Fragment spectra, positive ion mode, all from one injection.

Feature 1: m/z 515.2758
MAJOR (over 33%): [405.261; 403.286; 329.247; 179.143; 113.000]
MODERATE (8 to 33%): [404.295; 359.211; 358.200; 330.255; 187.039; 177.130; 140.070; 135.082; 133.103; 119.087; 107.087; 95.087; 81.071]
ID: By mass alone: 95.087 C7H11+, 81.071 C6H9+. Formula: undetermined. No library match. RT 4.5 min.

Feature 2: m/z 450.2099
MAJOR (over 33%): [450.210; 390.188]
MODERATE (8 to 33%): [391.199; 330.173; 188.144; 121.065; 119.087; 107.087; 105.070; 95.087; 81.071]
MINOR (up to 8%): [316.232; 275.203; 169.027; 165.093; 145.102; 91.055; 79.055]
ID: Precursor loses C2H4O2 to 390.188. By mass alone: 105.070 C8H9+, 95.087 C7H11+, 91.055 C7H7+, 81.071 C6H9+, 79.055 C6H7+. Formula: undetermined. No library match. RT 4.5 min.

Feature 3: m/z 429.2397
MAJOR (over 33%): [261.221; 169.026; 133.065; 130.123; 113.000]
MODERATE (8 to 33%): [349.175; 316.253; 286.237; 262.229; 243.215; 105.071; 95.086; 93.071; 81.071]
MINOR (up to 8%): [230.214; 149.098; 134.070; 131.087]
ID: Tentative composition C27H34NaO3+. Another ion of the same compound would help confirm this. RT 4.5 min.
Fragment ions: 261.221: C18H29O+; 169.026: C9H6NaO2+; 133.065: C9H9O+; 95.086: C7H11+; 93.071: C7H9+; 81.071: C6H9+

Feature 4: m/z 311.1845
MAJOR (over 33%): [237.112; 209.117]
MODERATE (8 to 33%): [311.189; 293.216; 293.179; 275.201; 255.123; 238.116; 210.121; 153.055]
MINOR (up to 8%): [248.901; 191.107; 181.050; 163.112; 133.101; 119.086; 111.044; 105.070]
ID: Likely formula C17H26O5 ([M+H]+, ion C17H27O5+). RT 4.5 min.
Fragment ions: 311.189: C17H27O5+ (precursor); 255.123: C13H19O5+ (C4H8 lost); 237.112: C13H17O4+ (C4H10O lost); 209.117: C12H17O3+; 191.107: C12H15O2+; 181.050: C9H9O4+; 163.112: C11H15O+; 153.055: C8H9O3+; 133.101: C10H13+; 119.086: C9H11+; 111.044: C6H7O2+; 105.070: C8H9+

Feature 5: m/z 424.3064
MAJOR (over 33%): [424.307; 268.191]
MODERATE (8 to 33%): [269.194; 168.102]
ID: Candidate ion formulas, none certain: C24H42NO5+, score 0.66. Assuming C24H42NO5+: assigned ions: 268.191 C15H26NO3+, 168.102 C9H14NO2+. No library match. RT 4.5 min.

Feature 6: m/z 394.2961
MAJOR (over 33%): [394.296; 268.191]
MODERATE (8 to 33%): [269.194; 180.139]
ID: Tentative composition C23H40NO4+. This scan alone may not settle the call. RT 4.5 min.
Fragment ions: 394.296: C23H40NO4+ (precursor); 268.191: C15H26NO3+; 180.139: C11H18NO+

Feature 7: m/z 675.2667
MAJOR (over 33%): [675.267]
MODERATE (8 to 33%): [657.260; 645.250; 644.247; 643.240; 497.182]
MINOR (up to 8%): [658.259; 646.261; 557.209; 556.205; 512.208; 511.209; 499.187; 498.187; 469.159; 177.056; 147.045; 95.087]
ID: Precursor loses CH4O to 643.240. By mass alone: 95.087 C7H11+. Candidate ion formulas, none certain: C38H40N2NaO8+, score 0.12. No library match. RT 4.6 min.

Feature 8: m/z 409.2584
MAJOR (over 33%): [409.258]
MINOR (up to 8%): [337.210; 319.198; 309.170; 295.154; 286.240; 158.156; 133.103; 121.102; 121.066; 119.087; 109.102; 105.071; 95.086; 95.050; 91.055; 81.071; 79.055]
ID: Tentative composition C23H37O6+. This scan alone may not settle the call. RT 4.6 min.

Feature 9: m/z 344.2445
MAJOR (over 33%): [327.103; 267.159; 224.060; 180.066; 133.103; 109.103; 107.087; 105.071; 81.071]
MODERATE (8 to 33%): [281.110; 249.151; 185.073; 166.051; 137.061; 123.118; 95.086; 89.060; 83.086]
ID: Tentative composition C18H34NO5+. This scan alone may not settle the call. RT 4.5 min.

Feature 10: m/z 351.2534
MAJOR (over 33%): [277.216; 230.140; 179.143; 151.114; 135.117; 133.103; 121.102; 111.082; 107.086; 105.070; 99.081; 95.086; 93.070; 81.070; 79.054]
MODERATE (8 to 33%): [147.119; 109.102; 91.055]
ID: By mass alone: 135.117 C10H15+, 121.102 C9H13+, 107.086 C8H11+, 105.070 C8H9+, 95.086 C7H11+, 93.070 C7H9+, 91.055 C7H7+, 81.070 C6H9+, 79.054 C6H7+. Formula: undetermined. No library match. RT 4.6 min.

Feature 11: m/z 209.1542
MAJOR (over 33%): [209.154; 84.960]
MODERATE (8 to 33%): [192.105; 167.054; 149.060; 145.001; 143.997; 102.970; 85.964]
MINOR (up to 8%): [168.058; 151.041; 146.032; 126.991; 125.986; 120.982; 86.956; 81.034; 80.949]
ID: Tentative composition C13H21O2+. This spectrum alone may not be enough to confirm it. RT 4.5 min.

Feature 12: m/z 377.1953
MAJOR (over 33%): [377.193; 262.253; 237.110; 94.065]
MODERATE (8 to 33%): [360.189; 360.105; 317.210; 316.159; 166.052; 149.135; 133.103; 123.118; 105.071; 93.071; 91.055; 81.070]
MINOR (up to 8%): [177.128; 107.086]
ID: Tentative composition C19H30NaO6+. This scan alone may not settle the call. RT 4.6 min.

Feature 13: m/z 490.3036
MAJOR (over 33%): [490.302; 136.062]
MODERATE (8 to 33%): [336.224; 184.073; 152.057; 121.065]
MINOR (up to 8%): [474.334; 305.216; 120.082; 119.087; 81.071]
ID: By mass alone: 119.087 C9H11+, 81.071 C6H9+. Formula: undetermined. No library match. RT 4.4 min.

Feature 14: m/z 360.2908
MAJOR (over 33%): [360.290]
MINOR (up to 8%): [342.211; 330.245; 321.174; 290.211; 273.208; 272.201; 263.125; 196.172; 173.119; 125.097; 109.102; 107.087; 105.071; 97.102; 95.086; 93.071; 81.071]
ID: By mass alone: 125.097 C8H13O+, 109.102 C8H13+, 107.087 C8H11+, 105.071 C8H9+, 97.102 C7H13+, 95.086 C7H11+, 93.071 C7H9+, 81.071 C6H9+. Formula: undetermined. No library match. RT 4.5 min.

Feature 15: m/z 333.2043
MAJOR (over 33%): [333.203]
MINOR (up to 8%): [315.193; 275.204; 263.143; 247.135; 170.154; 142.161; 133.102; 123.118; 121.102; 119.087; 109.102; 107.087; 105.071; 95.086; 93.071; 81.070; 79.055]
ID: Precursor loses H2O to 315.193. By mass alone: 133.102 C10H13+, 123.118 C9H15+, 121.102 C9H13+, 109.102 C8H13+, 107.087 C8H11+, 105.071 C8H9+, 95.086 C7H11+, 93.071 C7H9+, 81.070 C6H9+, 79.055 C6H7+. Candidate ion formulas, none certain: C15H29N2O6+, score 0.10. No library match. RT 4.5 min.

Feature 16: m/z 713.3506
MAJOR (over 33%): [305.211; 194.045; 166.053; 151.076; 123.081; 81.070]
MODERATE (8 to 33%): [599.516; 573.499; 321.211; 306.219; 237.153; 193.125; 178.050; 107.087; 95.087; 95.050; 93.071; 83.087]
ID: By mass alone: 95.087 C7H11+, 95.050 C6H7O+, 93.071 C7H9+, 83.087 C6H11+, 81.070 C6H9+. Formula: undetermined. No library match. RT 4.5 min.

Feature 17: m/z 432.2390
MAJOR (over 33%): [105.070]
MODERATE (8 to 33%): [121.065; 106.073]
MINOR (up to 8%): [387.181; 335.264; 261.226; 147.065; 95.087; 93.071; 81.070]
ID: Tentative composition C24H34NO6+. RT 4.4 min.
Fragment ions: 387.181: C22H27O6+ (C2H7N lost); 147.065: C6H11O4+; 121.065: C8H9O+; 105.070: C8H9+; 93.071: C7H9+; 81.070: C6H9+
Possible structures for C24H30O6 [M+NH4]+ (probability): 9% Cc1ccc(C2OC3COC(c4ccc(C(C)C)cc4)OC3C(C(O)CO)O2)cc1 (in silico); 3% CCc1ccc(C2OC3COC(c4ccc(CC)cc4)OC3C(C(O)CO)O2)cc1; 3% Cc1ccc(C2OCC3OC(c4ccc(C(C)C)cc4)OC(C(O)CO)C3O2)cc1 (in silico); 85% none of these

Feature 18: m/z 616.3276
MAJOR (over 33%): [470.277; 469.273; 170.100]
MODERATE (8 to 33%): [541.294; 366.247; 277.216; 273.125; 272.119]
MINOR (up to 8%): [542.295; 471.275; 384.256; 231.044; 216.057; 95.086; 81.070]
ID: By mass alone: 95.086 C7H11+, 81.070 C6H9+. Formula: undetermined. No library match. RT 4.5 min.

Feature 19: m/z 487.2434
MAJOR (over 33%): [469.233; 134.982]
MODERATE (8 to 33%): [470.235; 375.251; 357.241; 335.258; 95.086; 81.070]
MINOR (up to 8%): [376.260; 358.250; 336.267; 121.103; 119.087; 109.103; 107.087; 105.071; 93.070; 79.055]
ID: Tentative composition C22H41NaO8P+. RT 4.5 min.
Fragment ions: 469.233: C22H39NaO7P+ (H2O lost); 375.251: C21H36NaO4+; 134.982: CH5NaO4P+; 119.087: C9H11+; 95.086: C7H11+; 93.070: C7H9+; 81.070: C6H9+; 79.055: C6H7+

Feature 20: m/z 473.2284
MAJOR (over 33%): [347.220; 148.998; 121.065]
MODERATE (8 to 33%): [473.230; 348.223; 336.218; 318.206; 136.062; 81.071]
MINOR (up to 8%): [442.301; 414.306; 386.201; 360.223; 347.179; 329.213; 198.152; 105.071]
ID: Tentative composition C21H39NaO8P+. RT 4.5 min.
Fragment ions: 473.230: C21H39NaO8P+ (precursor); 347.220: C19H32NaO4+; 347.179: C20H28O3P+; 148.998: C2H7NaO4P+; 121.065: C8H9O+; 105.071: C8H9+; 81.071: C6H9+

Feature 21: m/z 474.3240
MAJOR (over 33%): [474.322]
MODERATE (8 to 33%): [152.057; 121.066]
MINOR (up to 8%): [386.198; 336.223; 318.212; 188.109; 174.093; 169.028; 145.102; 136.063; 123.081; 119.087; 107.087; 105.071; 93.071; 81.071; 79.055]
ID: Tentative composition C28H44NO5+. This scan alone may not settle the call. RT 4.4 min.

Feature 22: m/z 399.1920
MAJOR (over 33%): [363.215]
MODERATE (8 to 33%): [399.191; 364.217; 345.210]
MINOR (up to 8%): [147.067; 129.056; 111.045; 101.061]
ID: Likely formula C19H33ClO5 ([M+Na]+, ion C19H33ClNaO5+). RT 4.6 min.
Fragment ions: 399.191: C19H33ClNaO5+ (precursor); 363.215: C19H32NaO5+ (HCl lost); 111.045: C6H7O2+
Possible structures for C19H33ClO5 [M+Na]+ (probability): 7% O=C(O)CCCCCCC1C(O)CC(O)C1C(O)=CCCCCCCl; 4% O=C(O)CCCCCCC1C(O)CC(O)C1C=CC(O)CCCCCl; 89% none of these

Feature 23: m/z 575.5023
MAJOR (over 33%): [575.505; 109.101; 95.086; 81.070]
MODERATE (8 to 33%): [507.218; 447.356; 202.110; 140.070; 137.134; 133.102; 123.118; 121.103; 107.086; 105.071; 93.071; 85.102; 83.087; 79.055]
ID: Candidate ion formulas, none certain: C37H67O4+, score 0.69. If right, neutral C37H66O4, [M+H]+. Assuming C37H67O4+: fragments: 133.102 C10H13+, 109.101 C8H13+, 107.086 C8H11+, 105.071 C8H9+, 95.086 C7H11+, 93.071 C7H9+, 85.102 C6H13+, 83.087 C6H11+, 81.070 C6H9+, 79.055 C6H7+. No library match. RT 4.6 min.

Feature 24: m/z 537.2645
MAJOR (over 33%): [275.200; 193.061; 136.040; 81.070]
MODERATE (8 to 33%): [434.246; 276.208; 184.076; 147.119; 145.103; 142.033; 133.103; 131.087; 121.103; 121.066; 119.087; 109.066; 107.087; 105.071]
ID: By mass alone: 105.071 C8H9+, 81.070 C6H9+. Formula: undetermined. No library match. RT 4.6 min.

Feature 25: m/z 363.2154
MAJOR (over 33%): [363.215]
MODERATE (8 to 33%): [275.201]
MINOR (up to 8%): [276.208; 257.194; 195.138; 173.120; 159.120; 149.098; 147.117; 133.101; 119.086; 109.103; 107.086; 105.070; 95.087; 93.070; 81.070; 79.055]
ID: Tentative composition C19H32NaO5+. This scan alone may not settle the call. RT 4.5 min.
Fragment ions: 363.215: C19H32NaO5+ (precursor); 276.208: C18H28O2+•; 275.201: C18H27O2+ (CH5NaO3 lost); 195.138: C12H19O2+; 147.117: C11H15+; 133.101: C10H13+; 119.086: C9H11+; 107.086: C8H11+; 105.070: C8H9+; 93.070: C7H9+; 81.070: C6H9+; 79.055: C6H7+

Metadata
Organism: Zea mays
Instrument: Q-Exactive
Preparation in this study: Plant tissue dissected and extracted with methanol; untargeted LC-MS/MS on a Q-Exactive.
Treatment: untreated control
Material: corn plant tissue
Extract: methanol
Study: Corn-Bacillus Interaction V
Keywords: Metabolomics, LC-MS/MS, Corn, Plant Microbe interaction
